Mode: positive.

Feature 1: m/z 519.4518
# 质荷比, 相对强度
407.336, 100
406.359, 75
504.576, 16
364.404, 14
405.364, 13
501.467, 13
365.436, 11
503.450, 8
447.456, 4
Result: Candidate ion formulas, none certain: C32H59N2O3+ 0.21. Retention time: 2643 s.

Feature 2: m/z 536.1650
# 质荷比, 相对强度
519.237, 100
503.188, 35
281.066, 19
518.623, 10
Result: Reads as siloxane background ion. A better scan would help confirm this. Retention time: 2646 s.

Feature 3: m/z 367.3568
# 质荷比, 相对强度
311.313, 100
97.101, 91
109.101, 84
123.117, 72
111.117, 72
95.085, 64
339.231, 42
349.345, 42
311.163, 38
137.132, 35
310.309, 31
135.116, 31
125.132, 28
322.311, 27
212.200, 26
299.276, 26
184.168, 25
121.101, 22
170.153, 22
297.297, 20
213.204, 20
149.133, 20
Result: C24H47O2+; most likely C24H46O2 as [M+H]+. No structure assigned. Retention time: 2657 s.
Peaks: 95.085 C7H11+; 97.101 C7H13+; 109.101 C8H13+; 111.117 C8H15+; 121.101 C9H13+; 123.117 C9H15+; 125.132 C9H17+; 135.116 C10H15+; 137.132 C10H17+; 149.133 C11H17+; 349.345 C24H45O+ (H2O lost)

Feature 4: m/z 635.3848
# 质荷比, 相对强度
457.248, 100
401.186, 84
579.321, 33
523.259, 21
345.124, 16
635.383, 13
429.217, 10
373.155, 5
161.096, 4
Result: Mass differences fit C4H8 to 579.321. Candidate ion formulas, none certain: C39H56O5P+ 0.11. Retention time: 2663 s.

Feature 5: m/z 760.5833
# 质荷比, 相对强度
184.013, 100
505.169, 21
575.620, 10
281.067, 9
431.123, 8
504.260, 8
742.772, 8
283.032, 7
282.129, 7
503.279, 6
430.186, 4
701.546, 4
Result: Best ion formula, uncertain: C42H83NO8P+. Class: Glycerophospholipids. Retention time: 2665 s.
Peaks: 701.546 C40H78O7P+ (C2H5NO lost)

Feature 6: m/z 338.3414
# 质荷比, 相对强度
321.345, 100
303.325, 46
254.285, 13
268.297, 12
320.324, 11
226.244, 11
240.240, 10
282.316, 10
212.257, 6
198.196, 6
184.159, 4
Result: Best ion formula, uncertain: C22H44NO+. This ion alone may not settle the call. Retention time: 2670 s.

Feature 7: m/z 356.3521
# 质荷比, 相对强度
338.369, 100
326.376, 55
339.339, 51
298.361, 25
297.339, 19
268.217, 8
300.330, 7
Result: Best ion formula, uncertain: C22H46NO2+. Retention time: 2673 s.

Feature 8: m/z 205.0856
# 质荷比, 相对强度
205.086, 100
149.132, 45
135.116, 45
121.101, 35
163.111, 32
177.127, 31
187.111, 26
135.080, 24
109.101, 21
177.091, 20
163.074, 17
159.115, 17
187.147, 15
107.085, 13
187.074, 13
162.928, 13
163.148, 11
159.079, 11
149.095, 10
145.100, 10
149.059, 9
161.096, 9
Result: Composition C12H13O3+; not identified further. A better scan would help confirm this. Retention time: 2678 s.

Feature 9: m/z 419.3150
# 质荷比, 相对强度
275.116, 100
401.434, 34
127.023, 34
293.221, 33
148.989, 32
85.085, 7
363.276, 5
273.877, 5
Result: Composition C26H43O4+; not identified further. A better scan would help confirm this. Much of the strong signal is not assigned to this ion. Retention time: 2681 s.

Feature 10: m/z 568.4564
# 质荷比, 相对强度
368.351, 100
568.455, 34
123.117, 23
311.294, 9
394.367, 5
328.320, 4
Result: C33H62NO6+; most likely C33H61NO6 as [M+H]+. No structure assigned. Retention time: 2681 s.
Ranked candidates for C33H61NO6 [M+H]+: CCCCCCCCCCCCCCCCCC(=O)OCCN1C(C)(C)CC(OC(=O)CCC(=O)O)CC1(C)C (in silico), p=21%; none of these, p=79%
Peaks: 123.117 C9H15+; 311.294 C20H39O2+; 328.320 C20H42NO2+; 368.351 C23H46NO2+; 394.367 C25H48NO2+; 568.455 C33H62NO6+ (precursor)

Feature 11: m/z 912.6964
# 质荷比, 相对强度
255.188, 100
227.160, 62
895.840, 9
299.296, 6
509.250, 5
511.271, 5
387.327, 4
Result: Composition C48H98NO14+; not identified further. A better scan would help confirm this. Much of the strong signal is not assigned to this ion. Retention time: 2685 s.

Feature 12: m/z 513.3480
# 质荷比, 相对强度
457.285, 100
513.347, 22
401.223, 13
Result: Best ion formula, uncertain: C32H50O3P+. Retention time: 2689 s.
Ranked candidates for C32H49O3P [M+H]+: CC(C)COp1oc2c(C(C)(C)C)cc(C(C)(C)C)cc2c2cc(C(C)(C)C)cc(C(C)(C)C)c2o1, p=12%; CCCCOp1oc2c(C(C)(C)C)cc(C(C)(C)C)cc2c2cc(C(C)(C)C)cc(C(C)(C)C)c2o1 (in silico), p=8%; CC(C)COp1oc2c(CC(C)C)cc(CC(C)C)cc2c2cc(CC(C)C)cc(CC(C)C)c2o1, p=4%; none of these, p=76%
Peaks: 401.223 C24H34O3P+; 457.285 C28H42O3P+ (C4H8 lost); 513.347 C32H50O3P+ (precursor)

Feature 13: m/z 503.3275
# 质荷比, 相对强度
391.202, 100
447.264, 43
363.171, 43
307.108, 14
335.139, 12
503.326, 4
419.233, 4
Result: Tentatively bis(2,4-ditert-butylphenyl) ethyl phosphate, CCOP(=O)(Oc1ccc(C(C)(C)C)cc1C(C)(C)C)Oc1ccc(C(C)(C)C)cc1C(C)(C)C or a related isomer (C30H47O4P, [M+H]+). Class: Organic phosphoric acids and derivatives. Retention time: 2694 s.
Ranked candidates for C30H47O4P [M+H]+: bis(2,4-ditert-butylphenyl) ethyl phosphate, CCOP(=O)(Oc1ccc(C(C)(C)C)cc1C(C)(C)C)Oc1ccc(C(C)(C)C)cc1C(C)(C)C, p=38%; none of these, p=62%
Peaks: 307.108 C16H20O4P+; 335.139 C18H24O4P+; 363.171 C20H28O4P+; 391.202 C22H32O4P+; 419.233 C24H36O4P+ (C6H12 lost); 447.264 C26H40O4P+ (C4H8 lost); 503.326 C30H48O4P+ (precursor)

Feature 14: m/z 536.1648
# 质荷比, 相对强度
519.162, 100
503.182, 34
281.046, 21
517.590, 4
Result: Reads as siloxane background ion. A better scan would help confirm this. Retention time: 2713 s.

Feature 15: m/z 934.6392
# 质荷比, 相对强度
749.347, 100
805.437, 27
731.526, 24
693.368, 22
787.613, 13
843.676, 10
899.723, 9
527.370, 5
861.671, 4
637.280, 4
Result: Best ion formula, uncertain: C56H88NO10+. A better scan would help confirm this. Much of the strong signal is not assigned to this ion. Retention time: 2720 s.

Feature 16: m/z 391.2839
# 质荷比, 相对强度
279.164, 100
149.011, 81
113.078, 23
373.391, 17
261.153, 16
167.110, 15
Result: Best ion formula, uncertain: C24H39O4+. A better scan would help confirm this. Much of the strong signal is not assigned to this ion. Retention time: 2728 s.

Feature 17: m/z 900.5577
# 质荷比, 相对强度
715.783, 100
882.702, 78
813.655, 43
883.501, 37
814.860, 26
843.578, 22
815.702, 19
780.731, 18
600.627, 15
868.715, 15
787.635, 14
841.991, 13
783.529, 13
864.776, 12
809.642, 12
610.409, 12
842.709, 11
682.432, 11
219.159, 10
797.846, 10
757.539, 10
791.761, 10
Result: Best ion formula, uncertain: C47H83NO13P+. This ion alone may not settle the call. Much of the strong signal is not assigned to this ion. Retention time: 2729 s.

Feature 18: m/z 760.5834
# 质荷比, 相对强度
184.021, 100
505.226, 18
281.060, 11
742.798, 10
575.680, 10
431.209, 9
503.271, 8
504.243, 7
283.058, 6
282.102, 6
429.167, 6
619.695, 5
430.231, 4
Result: Best ion formula, uncertain: C42H83NO8P+. Retention time: 2730 s.

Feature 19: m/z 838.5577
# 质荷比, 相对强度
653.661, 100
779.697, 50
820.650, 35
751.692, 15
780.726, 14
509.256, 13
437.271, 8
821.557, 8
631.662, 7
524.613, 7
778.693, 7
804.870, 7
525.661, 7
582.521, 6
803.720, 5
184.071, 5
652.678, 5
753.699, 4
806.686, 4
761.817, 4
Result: Best ion formula, uncertain: C46H81NO10P+. Much of the strong signal is not assigned to this ion. Retention time: 2737 s.

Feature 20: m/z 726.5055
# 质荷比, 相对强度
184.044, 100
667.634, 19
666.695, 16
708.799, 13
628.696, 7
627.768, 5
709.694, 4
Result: Best ion formula, uncertain: C40H73NO8P+. Retention time: 2741 s.

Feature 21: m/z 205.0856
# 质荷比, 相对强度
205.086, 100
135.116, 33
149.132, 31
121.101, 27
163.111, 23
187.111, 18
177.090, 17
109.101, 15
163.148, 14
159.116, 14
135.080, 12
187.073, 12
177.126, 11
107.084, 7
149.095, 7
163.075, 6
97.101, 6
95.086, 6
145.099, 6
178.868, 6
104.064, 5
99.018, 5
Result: Best ion formula, uncertain: C12H13O3+. A better scan would help confirm this. Retention time: 2745 s.

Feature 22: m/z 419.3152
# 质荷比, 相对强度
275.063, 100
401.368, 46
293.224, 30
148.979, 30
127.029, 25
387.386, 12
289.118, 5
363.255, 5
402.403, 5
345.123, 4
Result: Best ion formula, uncertain: C26H43O4+. A better scan would help confirm this. Much of the strong signal is not assigned to this ion. Retention time: 2748 s.

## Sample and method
Species: Homo sapiens
MS platform: LTQ Orbitrap Velos
Study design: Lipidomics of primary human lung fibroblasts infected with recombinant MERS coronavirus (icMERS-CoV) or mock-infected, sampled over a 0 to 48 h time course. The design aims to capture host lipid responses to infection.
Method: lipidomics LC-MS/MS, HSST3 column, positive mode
Time: 24 h
Material: primary lung fibroblasts
Treatment: icMERS-CoV infection
Data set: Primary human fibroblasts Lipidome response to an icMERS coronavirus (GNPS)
